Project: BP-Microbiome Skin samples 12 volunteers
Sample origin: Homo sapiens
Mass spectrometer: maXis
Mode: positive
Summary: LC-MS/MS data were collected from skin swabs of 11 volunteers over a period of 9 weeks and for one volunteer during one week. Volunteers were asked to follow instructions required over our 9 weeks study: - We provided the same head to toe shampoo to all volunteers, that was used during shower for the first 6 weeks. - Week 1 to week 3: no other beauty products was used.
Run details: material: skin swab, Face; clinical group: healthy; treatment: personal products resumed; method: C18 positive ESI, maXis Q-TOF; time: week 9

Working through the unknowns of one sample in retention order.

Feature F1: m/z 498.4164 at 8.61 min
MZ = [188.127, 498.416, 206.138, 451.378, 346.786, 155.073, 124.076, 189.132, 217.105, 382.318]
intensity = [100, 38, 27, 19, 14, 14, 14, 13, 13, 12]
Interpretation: Ranked ion formulas (unconfirmed): C29H56NO5+ (score 0.48, explains 43%).

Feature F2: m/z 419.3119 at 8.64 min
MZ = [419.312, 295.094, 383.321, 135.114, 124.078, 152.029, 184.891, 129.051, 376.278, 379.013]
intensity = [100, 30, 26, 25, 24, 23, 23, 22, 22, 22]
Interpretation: Tentative composition C24H44NaO4+. Another ion of the same compound would help confirm this. Much of the strong signal is not assigned to this ion.

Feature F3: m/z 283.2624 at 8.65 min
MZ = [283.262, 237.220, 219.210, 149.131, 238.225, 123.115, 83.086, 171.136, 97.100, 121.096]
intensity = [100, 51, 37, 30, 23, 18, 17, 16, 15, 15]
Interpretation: Tentatively the lipid FA 16:1 ethyl ester (C18H34O2, [M+H]+).

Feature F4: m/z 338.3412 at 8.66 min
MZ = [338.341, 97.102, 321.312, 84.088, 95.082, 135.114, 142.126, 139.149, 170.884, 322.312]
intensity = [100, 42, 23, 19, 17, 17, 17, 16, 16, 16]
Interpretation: Tentative composition C22H44NO+. Much of the strong signal is not assigned to this ion.

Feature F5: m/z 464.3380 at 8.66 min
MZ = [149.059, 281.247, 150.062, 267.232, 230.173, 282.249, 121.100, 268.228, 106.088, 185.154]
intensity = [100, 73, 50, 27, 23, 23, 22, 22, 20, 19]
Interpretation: Tentative composition C27H46NO5+. (p = 0.60).
Peak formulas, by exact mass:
  121.100 = C9H13+
  149.059 = C9H9O2+
  185.154 = C11H21O2+
  230.173 = C12H24NO3+
  267.232 = C17H31O2+
  268.228 = C16H30NO2+
  281.247 = C18H33O2+

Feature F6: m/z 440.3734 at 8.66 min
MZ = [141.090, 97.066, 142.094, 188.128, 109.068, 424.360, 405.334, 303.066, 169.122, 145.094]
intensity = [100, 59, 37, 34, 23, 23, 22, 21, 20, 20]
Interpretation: Tentative composition C26H50NO4+. Much of the strong signal is not assigned to this ion.

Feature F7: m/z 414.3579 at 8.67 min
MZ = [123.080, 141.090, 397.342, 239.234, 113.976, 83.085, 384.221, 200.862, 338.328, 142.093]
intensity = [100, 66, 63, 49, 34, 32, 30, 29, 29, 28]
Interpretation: Tentative composition C24H48NO4+.

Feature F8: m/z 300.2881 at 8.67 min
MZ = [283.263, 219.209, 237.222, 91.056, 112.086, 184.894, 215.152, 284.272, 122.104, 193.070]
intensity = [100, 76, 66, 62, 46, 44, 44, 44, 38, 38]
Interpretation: Tentative composition C18H38NO2+. Much of the strong signal is not assigned to this ion.

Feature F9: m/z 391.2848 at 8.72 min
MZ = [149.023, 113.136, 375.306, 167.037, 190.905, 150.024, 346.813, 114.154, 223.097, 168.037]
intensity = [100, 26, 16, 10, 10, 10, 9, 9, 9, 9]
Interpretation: Likely formula C24H38O4 ([M+H]+, ion C24H39O4+). (p = 0.90).
Peak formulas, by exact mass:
  149.023 = C8H5O3+
  223.097 = C12H15O4+

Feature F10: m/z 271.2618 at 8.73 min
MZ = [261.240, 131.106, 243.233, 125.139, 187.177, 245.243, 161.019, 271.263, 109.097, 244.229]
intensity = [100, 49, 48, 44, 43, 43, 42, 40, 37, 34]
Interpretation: Tentative composition C17H35O2+. A better scan would help confirm this. Much of the strong signal is not assigned to this ion.

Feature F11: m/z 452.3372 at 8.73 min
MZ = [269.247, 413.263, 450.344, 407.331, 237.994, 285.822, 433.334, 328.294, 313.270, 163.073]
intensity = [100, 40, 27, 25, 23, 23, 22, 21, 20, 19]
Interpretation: Tentative composition C26H46NO5+. A better scan would help confirm this. Much of the strong signal is not assigned to this ion.

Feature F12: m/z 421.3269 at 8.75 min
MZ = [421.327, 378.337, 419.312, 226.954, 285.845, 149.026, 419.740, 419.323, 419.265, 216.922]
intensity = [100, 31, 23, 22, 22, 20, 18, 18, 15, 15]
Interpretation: Tentative composition C24H46NaO4+. Another ion of the same compound would help confirm this. Much of the strong signal is not assigned to this ion.

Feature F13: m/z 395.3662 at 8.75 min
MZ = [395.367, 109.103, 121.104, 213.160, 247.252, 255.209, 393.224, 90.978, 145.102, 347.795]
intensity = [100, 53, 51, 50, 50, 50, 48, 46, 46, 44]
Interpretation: Tentative composition C29H47+. A better scan would help confirm this. Much of the strong signal is not assigned to this ion.

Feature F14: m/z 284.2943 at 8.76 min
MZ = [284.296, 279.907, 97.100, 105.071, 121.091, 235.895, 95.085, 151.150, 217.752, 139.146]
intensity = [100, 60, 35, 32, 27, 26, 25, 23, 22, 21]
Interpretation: Tentative composition C18H38NO+. Much of the strong signal is not assigned to this ion.

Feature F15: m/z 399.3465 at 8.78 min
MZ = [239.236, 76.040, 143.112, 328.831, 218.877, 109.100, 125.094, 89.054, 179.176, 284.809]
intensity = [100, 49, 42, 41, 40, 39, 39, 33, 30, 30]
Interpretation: Tentative composition C24H47O4+. Much of the strong signal is not assigned to this ion.
